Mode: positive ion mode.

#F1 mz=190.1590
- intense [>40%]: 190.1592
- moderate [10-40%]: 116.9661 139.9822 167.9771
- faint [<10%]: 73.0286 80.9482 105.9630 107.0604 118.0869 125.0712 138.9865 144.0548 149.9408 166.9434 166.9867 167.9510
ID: Unknown. tR 2.3 min.

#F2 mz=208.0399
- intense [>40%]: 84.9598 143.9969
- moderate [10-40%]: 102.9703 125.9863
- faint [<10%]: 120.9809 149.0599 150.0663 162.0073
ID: Probably not a sample metabolite as such: calcium adduct ion, CaC7H10N3O2+. tR 2.3 min.

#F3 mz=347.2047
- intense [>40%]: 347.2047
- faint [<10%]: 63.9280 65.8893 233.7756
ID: Tentative composition C15H32NaO7+. Another ion of the same compound would help confirm this. tR 2.1 min.

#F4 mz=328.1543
- intense [>40%]: 328.1537 [precursor]
- moderate [10-40%]: 89.0598 283.1751 310.1430 [C19H20NO3+ (H2O lost)]
- faint [<10%]: 64.0579 73.0287 [C3H5O2+] 80.9482 130.9457 133.0860 181.0468 192.9652 254.1194 [C16H16NO2+ (C3H6O2 lost)] 282.1490 [C18H20NO2+ (CH2O2 lost)] 283.1364 296.1278 [C18H18NO3+ (CH4O lost)]
ID: Ion C19H22NO4+, likely [M+H]+ of C19H21NO4; structure open. tR 2.4 min.
Ranked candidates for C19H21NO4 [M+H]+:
Naloxone, C=CCN1CCC23c4c5ccc(O)c4OC2C(=O)CCC3(O)C1C5 (0.17)
not listed (0.83)

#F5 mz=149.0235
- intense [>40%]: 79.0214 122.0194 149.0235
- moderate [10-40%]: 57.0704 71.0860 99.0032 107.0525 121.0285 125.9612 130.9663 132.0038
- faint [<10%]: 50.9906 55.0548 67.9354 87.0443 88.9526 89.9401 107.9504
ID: Tentative composition C8H5O3+. A better scan would help confirm this. Much of the strong signal is not assigned to this ion. tR 2.1 min.

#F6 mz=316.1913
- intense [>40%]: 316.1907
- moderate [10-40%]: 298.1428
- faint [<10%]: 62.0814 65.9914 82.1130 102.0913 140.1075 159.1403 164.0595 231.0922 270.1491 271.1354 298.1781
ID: Losses from the precursor: C2H7N to 271.1354, C2H6O to 270.1491. Fragments with one fitting formula: 140.1075 C8H14NO+. tR 2.5 min.

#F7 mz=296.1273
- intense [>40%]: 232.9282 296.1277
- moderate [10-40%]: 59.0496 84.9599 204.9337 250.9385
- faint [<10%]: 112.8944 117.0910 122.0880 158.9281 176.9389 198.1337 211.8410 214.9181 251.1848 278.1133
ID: Composition C18H18NO3+; not identified further. Another ion of the same compound would help confirm this. tR 2.1 min.

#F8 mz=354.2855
- intense [>40%]: 59.0496 [C3H7O+] 336.1591
- moderate [10-40%]: 89.0600 [C4H9O2+] 117.0910 [C6H13O2+] 308.1623 308.9002 309.1520 309.2270 [C15H33O6+ (C2H7N lost)] 337.1594
- faint [<10%]: 57.0337 [C3H5O+] 80.9483 135.9503 163.8908
ID: Ion C17H40NO6+, likely [M+NH4]+ of C17H36O6; structure open. Likely class: Organooxygen compounds. A better scan would help confirm this. tR 2.5 min.
Ranked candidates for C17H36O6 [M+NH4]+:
CCOCC(C)OCC(C)OCC(C)OCC(C)OCC(C)O (0.37)
CCOC(C)COC(C)COC(C)COC(C)COC(C)CO (0.24)
not listed (0.39)

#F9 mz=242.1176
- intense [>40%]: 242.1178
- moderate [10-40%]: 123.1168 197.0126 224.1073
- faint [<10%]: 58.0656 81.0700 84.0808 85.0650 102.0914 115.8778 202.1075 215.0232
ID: Tentatively Mefenamic acid, Cc1cccc(Nc2ccccc2C(=O)O)c1C (C15H15NO2, [M+H]+). tR 2.0 min.

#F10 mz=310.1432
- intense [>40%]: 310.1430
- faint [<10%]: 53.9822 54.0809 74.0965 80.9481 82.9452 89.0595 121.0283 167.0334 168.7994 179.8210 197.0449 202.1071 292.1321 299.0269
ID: Losses from the precursor: H2O to 292.1321. Fragments with one fitting formula: 89.0595 C4H9O2+, 74.0965 C4H12N+. Commonly read as 89.0595 (polyethylene glycol unit), though other structures fit. tR 2.1 min.

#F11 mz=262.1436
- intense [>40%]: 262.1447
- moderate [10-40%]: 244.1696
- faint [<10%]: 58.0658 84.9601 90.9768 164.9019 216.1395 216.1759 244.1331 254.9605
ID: Tentative composition C15H20NO3+. tR 2.4 min.

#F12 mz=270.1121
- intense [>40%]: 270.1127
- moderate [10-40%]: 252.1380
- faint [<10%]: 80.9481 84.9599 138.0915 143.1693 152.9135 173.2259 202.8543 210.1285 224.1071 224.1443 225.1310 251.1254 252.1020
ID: Tentative composition C16H16NO3+. tR 2.3 min.

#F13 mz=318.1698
- intense [>40%]: 318.1705 [precursor]
- moderate [10-40%]: 300.1590 [C18H22NO3+ (H2O lost)]
- faint [<10%]: 81.0708 [C6H9+] 96.0060 142.1223 [C8H16NO+] 148.1430 167.1409 209.8473 248.8915 272.1632 [C17H22NO2+ (CH2O2 lost)] 301.1541
ID: Tentative composition C18H24NO4+. tR 2.1 min.

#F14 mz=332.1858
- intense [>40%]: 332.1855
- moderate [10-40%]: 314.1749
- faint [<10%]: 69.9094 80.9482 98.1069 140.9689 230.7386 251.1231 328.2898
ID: Tentative composition C19H26NO4+. tR 2.0 min.

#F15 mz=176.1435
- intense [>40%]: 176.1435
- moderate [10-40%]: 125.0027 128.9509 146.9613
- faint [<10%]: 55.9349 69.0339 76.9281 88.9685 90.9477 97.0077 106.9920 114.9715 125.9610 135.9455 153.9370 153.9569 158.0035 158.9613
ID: Not annotated. tR 2.1 min.

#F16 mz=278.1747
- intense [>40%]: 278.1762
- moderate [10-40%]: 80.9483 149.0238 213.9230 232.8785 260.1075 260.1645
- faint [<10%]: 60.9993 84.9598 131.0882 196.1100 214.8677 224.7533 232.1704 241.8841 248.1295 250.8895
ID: Ion C16H24NO3+, likely [M+H]+ of C16H23NO3; structure open. tR 2.4 min.

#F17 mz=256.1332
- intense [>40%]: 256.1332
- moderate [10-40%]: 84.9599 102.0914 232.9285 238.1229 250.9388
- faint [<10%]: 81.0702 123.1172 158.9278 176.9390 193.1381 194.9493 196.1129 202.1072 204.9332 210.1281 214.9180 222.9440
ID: Tentative composition C16H18NO2+. This spectrum alone may not be enough to confirm it. tR 2.1 min.

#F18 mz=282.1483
- intense [>40%]: 282.1485 [precursor]
- moderate [10-40%]: 264.1386 [C18H18NO+ (H2O lost)]
- faint [<10%]: 70.0247 73.0286 [C3H5O2+] 74.9313 84.9597 87.0446 [C4H7O2+] 89.0598 133.0856 236.1440 [C17H18N+ (CH2O2 lost)] 254.8356 265.1343
ID: Tentative composition C18H20NO2+. tR 2.4 min.

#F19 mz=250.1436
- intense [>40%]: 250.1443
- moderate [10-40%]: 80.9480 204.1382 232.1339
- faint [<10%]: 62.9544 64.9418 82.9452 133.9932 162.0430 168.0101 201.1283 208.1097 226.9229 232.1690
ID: Composition C14H20NO3+; not identified further. tR 2.4 min.

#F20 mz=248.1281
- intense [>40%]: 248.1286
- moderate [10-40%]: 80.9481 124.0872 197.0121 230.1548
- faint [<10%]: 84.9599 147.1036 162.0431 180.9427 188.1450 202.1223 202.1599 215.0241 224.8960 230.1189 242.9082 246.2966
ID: Losses from the precursor: H2O to 230.1189, CH2O2 to 202.1223. tR 2.3 min.

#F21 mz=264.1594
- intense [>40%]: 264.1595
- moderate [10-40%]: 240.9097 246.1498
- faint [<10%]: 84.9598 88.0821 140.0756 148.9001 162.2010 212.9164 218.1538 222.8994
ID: Composition C15H22NO3+; not identified further. tR 2.0 min.

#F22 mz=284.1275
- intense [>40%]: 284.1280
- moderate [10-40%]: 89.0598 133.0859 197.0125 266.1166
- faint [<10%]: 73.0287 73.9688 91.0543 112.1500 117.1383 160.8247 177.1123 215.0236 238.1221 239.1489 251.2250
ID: Losses from the precursor: H2O to 266.1166, CH2O2 to 238.1221. Fragments with one fitting formula: 117.1383 C6H17N2+, 91.0543 C7H7+, 89.0598 C4H9O2+, 73.0287 C3H5O2+. Commonly read as 89.0598 (polyethylene glycol unit), though other structures fit. tR 2.1 min.

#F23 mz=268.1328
- intense [>40%]: 268.1340 [precursor]
- moderate [10-40%]: 250.1218 [C17H16NO+ (H2O lost)]
- faint [<10%]: 60.9356 73.0290 [C3H5O2+] 73.0651 [C4H9O+] 80.9483 89.0597 117.0909
ID: Tentative composition C17H18NO2+. tR 2.4 min.

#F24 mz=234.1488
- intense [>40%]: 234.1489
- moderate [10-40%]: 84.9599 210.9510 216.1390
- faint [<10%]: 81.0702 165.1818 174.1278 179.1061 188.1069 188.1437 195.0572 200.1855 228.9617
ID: Composition C14H20NO2+; not identified further. tR 2.0 min.

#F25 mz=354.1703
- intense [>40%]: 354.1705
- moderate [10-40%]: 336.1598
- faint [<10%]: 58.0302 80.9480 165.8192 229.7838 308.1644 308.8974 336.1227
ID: Tentative composition C21H24NO4+. tR 2.3 min.

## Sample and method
Source given for the study: environmental samples
Instrument: Q Exactive
Preparation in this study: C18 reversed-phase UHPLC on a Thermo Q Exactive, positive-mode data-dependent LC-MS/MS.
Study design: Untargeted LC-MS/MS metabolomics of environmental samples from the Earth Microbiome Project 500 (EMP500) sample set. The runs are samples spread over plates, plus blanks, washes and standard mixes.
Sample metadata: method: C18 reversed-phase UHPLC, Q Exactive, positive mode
Title: EMP 500 Metabolomics
Repository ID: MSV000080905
